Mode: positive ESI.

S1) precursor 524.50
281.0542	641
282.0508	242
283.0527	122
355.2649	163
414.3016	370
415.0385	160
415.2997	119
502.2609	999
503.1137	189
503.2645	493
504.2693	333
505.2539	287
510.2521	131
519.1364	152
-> Reads as siloxane background ion. This scan alone may not settle the call. It comes off at 706 s.

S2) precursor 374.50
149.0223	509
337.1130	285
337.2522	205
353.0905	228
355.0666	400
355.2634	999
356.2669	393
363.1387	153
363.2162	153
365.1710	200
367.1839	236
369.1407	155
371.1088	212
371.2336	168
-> Reads as siloxane background ion. This scan alone may not settle the call. It comes off at 707 s.

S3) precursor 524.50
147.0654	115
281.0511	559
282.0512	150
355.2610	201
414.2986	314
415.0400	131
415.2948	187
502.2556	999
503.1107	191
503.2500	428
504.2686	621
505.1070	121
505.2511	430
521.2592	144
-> Reads as siloxane background ion. This scan alone may not settle the call. It comes off at 707 s.

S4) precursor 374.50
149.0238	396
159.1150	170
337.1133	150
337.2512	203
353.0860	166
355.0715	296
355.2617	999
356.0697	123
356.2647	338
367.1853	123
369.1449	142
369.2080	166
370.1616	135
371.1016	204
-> Reads as siloxane background ion. This scan alone may not settle the call. It comes off at 708 s.

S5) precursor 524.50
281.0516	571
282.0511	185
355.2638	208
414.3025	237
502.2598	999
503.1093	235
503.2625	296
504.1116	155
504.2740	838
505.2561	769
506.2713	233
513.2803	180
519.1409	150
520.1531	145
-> Reads as siloxane background ion. This scan alone may not settle the call. It comes off at 708 s.

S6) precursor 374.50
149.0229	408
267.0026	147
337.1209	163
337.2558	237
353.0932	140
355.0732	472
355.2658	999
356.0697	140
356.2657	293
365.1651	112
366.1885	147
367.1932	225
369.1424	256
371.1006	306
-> Reads as siloxane background ion. This scan alone may not settle the call. It comes off at 708 s.

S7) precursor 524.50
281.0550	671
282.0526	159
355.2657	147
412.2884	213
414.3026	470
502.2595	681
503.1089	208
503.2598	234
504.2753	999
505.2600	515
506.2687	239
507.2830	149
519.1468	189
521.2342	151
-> Reads as siloxane background ion. This scan alone may not settle the call. It comes off at 708 s.

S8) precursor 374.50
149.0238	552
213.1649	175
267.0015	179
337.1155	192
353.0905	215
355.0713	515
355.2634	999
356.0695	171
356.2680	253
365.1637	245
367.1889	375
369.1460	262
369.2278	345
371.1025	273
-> Reads as siloxane background ion. This scan alone may not settle the call. It comes off at 709 s.

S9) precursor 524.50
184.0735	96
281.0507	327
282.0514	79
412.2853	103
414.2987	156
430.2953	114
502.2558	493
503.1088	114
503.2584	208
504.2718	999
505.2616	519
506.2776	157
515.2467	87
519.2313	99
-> Reads as siloxane background ion. This scan alone may not settle the call. It comes off at 709 s.

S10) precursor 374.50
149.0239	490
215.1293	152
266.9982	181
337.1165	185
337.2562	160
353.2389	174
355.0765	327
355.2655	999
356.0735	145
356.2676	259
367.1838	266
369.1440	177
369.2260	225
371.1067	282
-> Reads as siloxane background ion. This scan alone may not settle the call. It comes off at 710 s.

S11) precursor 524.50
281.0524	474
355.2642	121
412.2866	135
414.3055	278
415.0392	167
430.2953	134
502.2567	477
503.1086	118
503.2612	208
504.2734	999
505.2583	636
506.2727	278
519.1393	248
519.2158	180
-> Reads as siloxane background ion. This scan alone may not settle the call. It comes off at 710 s.

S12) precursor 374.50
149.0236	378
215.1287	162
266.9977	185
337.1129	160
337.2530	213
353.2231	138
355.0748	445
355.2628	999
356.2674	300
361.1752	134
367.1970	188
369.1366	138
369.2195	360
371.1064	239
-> Reads as siloxane background ion. This scan alone may not settle the call. It comes off at 710 s.

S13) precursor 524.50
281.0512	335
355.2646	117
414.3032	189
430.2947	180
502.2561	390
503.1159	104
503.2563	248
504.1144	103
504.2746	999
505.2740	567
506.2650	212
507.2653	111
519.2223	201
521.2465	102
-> Reads as siloxane background ion. This scan alone may not settle the call. It comes off at 710 s.

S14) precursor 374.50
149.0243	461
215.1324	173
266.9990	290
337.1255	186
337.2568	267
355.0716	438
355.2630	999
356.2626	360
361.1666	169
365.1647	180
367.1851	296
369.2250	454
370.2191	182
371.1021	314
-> Reads as siloxane background ion. This scan alone may not settle the call. It comes off at 711 s.

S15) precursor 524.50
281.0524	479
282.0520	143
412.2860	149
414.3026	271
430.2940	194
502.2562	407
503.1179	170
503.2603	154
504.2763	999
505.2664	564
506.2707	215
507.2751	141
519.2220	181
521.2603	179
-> Reads as siloxane background ion. This scan alone may not settle the call. It comes off at 711 s.

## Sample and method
Source: Homo sapiens
Instrument: TripleTOF 5600+
Material: serum
Method: SWATH positive mode
Clinical group: NASH with hepatocellular carcinoma
Title: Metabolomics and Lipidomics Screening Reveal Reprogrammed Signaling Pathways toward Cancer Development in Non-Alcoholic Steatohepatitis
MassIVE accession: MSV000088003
